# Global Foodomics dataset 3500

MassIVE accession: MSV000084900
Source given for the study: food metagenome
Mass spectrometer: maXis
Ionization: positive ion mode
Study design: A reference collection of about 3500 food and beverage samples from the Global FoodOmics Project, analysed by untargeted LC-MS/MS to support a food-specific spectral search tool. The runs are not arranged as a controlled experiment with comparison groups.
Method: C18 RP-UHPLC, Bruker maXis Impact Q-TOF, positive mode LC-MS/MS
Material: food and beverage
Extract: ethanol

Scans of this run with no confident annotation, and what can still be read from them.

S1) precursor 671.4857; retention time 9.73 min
# ++++ > 50 %
671.4856 [C39H68NaO7+ (precursor)]
# ++ 5–20 %
335.2205 [C20H31O4+]
# + ≤ 5 %
123.0408, 137.0564, 181.0846 [C10H13O3+], 193.0823 [C9H14NaO3+], 197.0771, 209.0783, 223.0941 [C10H16NaO4+], 237.1096, 253.1035 [C11H18NaO5+], 311.1465 [C14H24NaO6+], 312.3263, 336.2210, 367.1730 [C17H28NaO7+], 391.2459, 577.5161, 669.4701
Assignment: Best ion formula, uncertain: C39H68NaO7+. (p = 0.56)

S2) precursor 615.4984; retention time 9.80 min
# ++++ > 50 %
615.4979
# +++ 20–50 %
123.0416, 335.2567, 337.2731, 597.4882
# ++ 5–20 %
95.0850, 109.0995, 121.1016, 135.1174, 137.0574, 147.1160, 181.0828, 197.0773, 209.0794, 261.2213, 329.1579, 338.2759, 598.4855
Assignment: Likely formula C39H66O5 ([M+H]+, ion C39H67O5+).

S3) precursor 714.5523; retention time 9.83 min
# ++++ > 50 %
262.2527 [C18H32N+]
# ++ 5–20 %
250.2526 [C17H32N+], 263.2553, 272.2589 [C16H34NO2+], 280.2633 [C18H34NO+], 504.4751 [C33H62NO2+], 516.4777 [C34H62NO2+], 517.4793, 518.4901, 534.4859 [C34H64NO3+], 696.5396 [C40H74NO8+]
# + ≤ 5 %
123.0417, 184.0726, 233.2266, 245.2262 [C18H29+], 535.4911, 575.5033, 697.5442
Assignment: A weak lead: HexCer 34:2;O3, C40H75NO9, [M+H]+. (p = 0.53)

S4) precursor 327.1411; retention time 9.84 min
# ++++ > 50 %
74.0958, 109.1004 [C8H13+], 121.0626 [C6H10NaO+], 123.0416, 137.0565, 183.0635 [C7H12NaO4+], 193.0813, 209.0769, 255.1190 [C11H20NaO5+], 325.1638
# +++ 20–50 %
97.0673, 107.0837, 109.0646 [C7H9O+], 119.0843, 135.0778 [C7H12NaO+], 135.1186, 139.0745 [C8H11O2+], 179.0660
Assignment: Best ion formula, uncertain: C14H24NaO7+. This spectrum alone may not be enough to confirm it. (p = 0.70)

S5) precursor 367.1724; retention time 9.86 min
# ++++ > 50 %
88.0755
# +++ 20–50 %
121.0616 [C6H10NaO+], 123.0413, 137.0578, 179.0675 [C8H12NaO3+], 193.0842 [C9H14NaO3+], 209.0771, 237.1099, 367.1725 [C17H28NaO7+ (precursor)]
# ++ 5–20 %
109.1005 [C8H13+], 133.1001 [C10H13+], 177.0873 [C9H14NaO2+], 179.1049 [C9H16NaO2+], 181.0813, 195.0992 [C9H16NaO3+], 223.0927, 251.1245 [C12H20NaO4+], 365.1566
Assignment: Best ion formula, uncertain: C17H28NaO7+. This spectrum alone may not be enough to confirm it. (p = 0.68)

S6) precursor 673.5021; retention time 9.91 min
# ++++ > 50 %
673.5012 [C39H70NaO7+ (precursor)]
# ++ 5–20 %
337.2347 [C18H34NaO4+], 671.4867
# + ≤ 5 %
123.0418, 137.0568, 195.0982 [C9H16NaO3+], 197.0771, 209.0779, 223.0925, 237.1103, 255.1174, 267.1192 [C12H20NaO5+], 329.1541, 335.2168, 337.2737 [C21H37O3+], 369.1881 [C17H30NaO7+], 393.2605 [C21H38NaO5+], 577.5172
Assignment: Best ion formula, uncertain: C39H70NaO7+. (p = 0.69)

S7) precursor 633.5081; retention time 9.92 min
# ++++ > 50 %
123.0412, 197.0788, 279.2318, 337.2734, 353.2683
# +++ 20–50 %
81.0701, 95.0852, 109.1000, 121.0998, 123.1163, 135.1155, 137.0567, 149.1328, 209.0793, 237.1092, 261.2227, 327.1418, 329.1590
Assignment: Best ion formula, uncertain: C39H69O6+.

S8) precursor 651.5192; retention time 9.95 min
# ++++ > 50 %
337.2732 [C21H37O3+]
# +++ 20–50 %
279.2311 [C18H31O2+], 338.2758, 353.2681 [C21H37O4+], 615.4974 [C39H67O5+]
# ++ 5–20 %
95.0849 [C7H11+], 109.1006 [C8H13+], 121.1007 [C9H13+], 123.0411, 123.1169 [C9H15+], 135.1167 [C10H15+], 149.1333, 261.2222, 263.2381, 371.2806, 616.5031, 633.5117, 649.4459
Assignment: Best ion formula, uncertain: C39H71O7+.

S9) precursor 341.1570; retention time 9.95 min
# ++++ > 50 %
209.0772, 339.3439
# +++ 20–50 %
109.1013 [C8H13+], 123.0802, 183.0624 [C7H12NaO4+], 338.3422, 341.1546 [C15H26NaO7+ (precursor)]
# ++ 5–20 %
109.0651 [C7H9O+], 111.0797 [C7H11O+], 123.0395, 123.1151, 133.0995, 139.0742 [C8H11O2+], 165.0509, 181.0838 [C8H14NaO3+], 235.1288, 251.0867, 284.2958
Assignment: Best ion formula, uncertain: C15H26NaO7+. This ion alone may not settle the call. (p = 0.82)

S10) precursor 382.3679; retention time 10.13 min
# ++++ > 50 %
88.0759 [C4H10NO+], 382.3680 [C24H48NO2+ (precursor)]
# ++ 5–20 %
123.0411
# + ≤ 5 %
70.0650, 71.0857 [C5H11+], 81.0692, 85.1009 [C6H13+], 89.0793, 95.0842, 109.1014 [C8H13+], 121.0621, 123.0807, 123.1152, 179.0668, 183.0620, 195.0989, 209.0783, 237.1118
Assignment: Best ion formula, uncertain: C24H48NO2+. This scan alone may not settle the call. (p = 0.82)

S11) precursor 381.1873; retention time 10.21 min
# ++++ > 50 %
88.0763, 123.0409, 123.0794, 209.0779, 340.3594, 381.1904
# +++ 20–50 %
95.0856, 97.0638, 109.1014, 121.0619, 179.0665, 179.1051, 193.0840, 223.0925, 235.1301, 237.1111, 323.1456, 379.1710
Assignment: Neutral losses: C6H10O4 to 235.1301. By mass alone: 109.1014 C8H13+, 95.0856 C7H11+.

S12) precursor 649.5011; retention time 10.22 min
# ++++ > 50 %
649.5006 [C37H70NaO7+ (precursor)]
# ++ 5–20 %
123.0411, 137.0583, 197.0779 [C8H14NaO4+], 237.1091, 329.1557 [C14H26NaO7+], 337.2343 [C18H34NaO4+], 337.2731 [C21H37O3+], 393.2634, 647.4856
# + ≤ 5 %
181.0836 [C8H14NaO3+], 193.0868, 195.0967, 209.0791, 223.0918, 323.1446, 339.2877, 345.1501
Assignment: Best ion formula, uncertain: C37H70NaO7+. This scan alone may not settle the call. (p = 0.73)

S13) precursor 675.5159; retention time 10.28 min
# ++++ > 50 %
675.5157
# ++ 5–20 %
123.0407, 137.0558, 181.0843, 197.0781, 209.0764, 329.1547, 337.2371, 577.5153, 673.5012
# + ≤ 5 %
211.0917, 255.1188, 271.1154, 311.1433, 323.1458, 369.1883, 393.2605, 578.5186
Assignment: Best ion formula, uncertain: C39H72NaO7+. This scan alone may not settle the call.

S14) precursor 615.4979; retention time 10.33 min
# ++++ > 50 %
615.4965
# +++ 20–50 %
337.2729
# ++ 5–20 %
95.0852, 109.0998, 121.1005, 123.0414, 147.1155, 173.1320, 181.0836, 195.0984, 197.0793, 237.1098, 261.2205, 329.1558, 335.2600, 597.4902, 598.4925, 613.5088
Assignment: Likely formula C39H66O5 ([M+H]+, ion C39H67O5+).

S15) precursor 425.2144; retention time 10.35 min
# ++++ > 50 %
123.0409, 237.1102
# +++ 20–50 %
95.0858 [C7H11+], 137.0939 [C7H14NaO+], 165.0904 [C10H13O2+], 179.0674 [C8H12NaO3+], 179.1036 [C9H16NaO2+], 181.0835 [C8H14NaO3+], 193.0821, 195.1002, 197.0784 [C8H14NaO4+], 209.0780, 221.1150 [C11H18NaO3+], 223.0922, 235.1306 [C12H20NaO3+], 277.1402 [C14H22NaO4+], 295.1499, 425.2081
Assignment: Likely formula C20H34O8 ([M+Na]+, ion C20H34NaO8+). (p = 0.86)

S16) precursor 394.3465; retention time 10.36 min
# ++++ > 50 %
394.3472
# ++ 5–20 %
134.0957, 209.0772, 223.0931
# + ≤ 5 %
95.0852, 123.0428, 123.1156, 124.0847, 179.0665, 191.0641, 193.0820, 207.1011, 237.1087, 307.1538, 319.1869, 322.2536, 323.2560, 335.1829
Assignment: [M+H]+ of C28H43N, probably DODPA, CC(C)(C)CC(C)(C)c1ccc(Nc2ccc(C(C)(C)CC(C)(C)C)cc2)cc1.

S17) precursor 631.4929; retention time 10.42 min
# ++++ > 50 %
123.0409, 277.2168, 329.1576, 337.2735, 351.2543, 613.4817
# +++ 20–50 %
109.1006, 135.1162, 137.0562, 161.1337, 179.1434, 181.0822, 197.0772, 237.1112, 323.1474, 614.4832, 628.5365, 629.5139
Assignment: Best ion formula, uncertain: C39H67O6+.

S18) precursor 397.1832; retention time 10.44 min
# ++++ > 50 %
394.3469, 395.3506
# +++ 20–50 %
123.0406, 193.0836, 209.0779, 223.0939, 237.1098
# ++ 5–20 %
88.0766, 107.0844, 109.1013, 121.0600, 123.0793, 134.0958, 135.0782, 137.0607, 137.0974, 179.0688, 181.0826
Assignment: Composition C18H30NaO8+; not identified further. This scan alone may not settle the call.

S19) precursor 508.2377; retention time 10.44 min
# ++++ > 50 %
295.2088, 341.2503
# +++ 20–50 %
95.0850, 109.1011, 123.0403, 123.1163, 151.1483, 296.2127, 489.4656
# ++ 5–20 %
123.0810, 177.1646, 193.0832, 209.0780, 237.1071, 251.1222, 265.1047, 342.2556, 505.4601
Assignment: By mass alone: 151.1483 C11H19+, 123.1163 C9H15+, 109.1011 C8H13+, 95.0850 C7H11+.

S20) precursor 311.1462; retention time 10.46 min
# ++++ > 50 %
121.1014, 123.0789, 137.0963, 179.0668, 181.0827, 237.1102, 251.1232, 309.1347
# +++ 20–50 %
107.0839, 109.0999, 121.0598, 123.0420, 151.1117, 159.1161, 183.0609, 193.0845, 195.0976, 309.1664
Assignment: Best ion formula, uncertain: C14H24NaO6+. This scan alone may not settle the call.

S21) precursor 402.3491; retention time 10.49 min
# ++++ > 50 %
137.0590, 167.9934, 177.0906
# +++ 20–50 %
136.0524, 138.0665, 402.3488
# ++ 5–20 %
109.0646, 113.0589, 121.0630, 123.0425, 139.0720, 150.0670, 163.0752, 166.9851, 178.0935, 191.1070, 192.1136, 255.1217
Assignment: By mass alone: 109.0646 C7H9O+.

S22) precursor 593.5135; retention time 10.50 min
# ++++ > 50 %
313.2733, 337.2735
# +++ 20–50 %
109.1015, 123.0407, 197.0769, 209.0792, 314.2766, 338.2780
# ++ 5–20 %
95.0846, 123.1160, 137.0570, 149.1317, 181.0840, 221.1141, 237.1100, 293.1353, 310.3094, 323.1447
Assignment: Likely formula C37H68O5 ([M+H]+, ion C37H69O5+).

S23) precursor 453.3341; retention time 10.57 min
# ++++ > 50 %
187.0356 [C9H8NaO3+]
# ++ 5–20 %
123.0413, 123.0803, 188.0383, 209.0784, 237.1100, 267.1198, 453.3344 [C28H46NaO3+ (precursor)]
# + ≤ 5 %
109.1017 [C8H13+], 179.0703, 193.0835 [C9H14NaO3+], 195.0991 [C9H16NaO3+], 197.0780, 221.1166, 223.0928, 235.1287, 265.1021, 451.2605
Assignment: Best ion formula, uncertain: C28H46NaO3+. (p = 0.59).
Candidates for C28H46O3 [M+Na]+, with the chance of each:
Cc1cc(O)c(C=O)c2c1OC(C)(CCCC(C)CCCC(C)CCCC(C)C)CC2, p=0.11
CC(=CCC1=C(O)C(C)=C(C)C(=O)C1=O)CCCC(C)CCCC(C)CCCC(C)C, p=0.06
Cc1c(O)cc2c(c1C)OC(C)(CCCC(C)CCCC(C)CCCC(C)C)CC2=O, p=0.05
CC(=O)c1c(O)ccc2c1OC(C)(CCCC(C)CCCC(C)CCCC(C)C)CC2, p=0.05
Cc1c(O)cc2c(c1C=O)OC(C)(CCCC(C)CCCC(C)CCCC(C)C)CC2, p=0.05
other, p=0.68

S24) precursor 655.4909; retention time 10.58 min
# ++++ > 50 %
655.4910 [C39H68NaO6+ (precursor)]
# ++ 5–20 %
123.0418, 137.0579, 209.0773, 319.2251, 653.4755
# + ≤ 5 %
181.0844, 195.0996 [C9H16NaO3+], 223.0963 [C12H15O4+], 237.1095, 253.1013, 267.1213 [C14H19O5+], 295.1510 [C14H24NaO5+], 309.1291 [C14H22NaO6+], 313.1634 [C16H25O6+], 329.1567, 341.1570, 351.1783
Assignment: Likely formula C39H68O6 ([M+Na]+, ion C39H68NaO6+). This scan alone may not settle the call. (p = 0.70)

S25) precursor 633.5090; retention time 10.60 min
# ++++ > 50 %
337.2732 [C21H37O3+]
# +++ 20–50 %
109.1009 [C8H13+], 261.2213 [C18H29O+], 279.2317 [C18H31O2+], 329.1563, 338.2756, 339.2897 [C21H39O3+], 353.2675 [C21H37O4+], 615.4974 [C39H67O5+], 616.5051 [C39H68O5+•], 631.4864
# ++ 5–20 %
95.0854 [C7H11+], 121.1010 [C9H13+], 123.0418, 197.0782, 227.1272 [C12H19O4+], 630.4796, 630.5541
Assignment: Tentatively CCCCCC=CCC=CCCCCCCCC(=O)OCC(COO)OC(=O)CCCCCCCC=CCC=CCCCCC or a related isomer (C39H68O6, [M+H]+). Class: Glycerolipids. (p = 0.52)
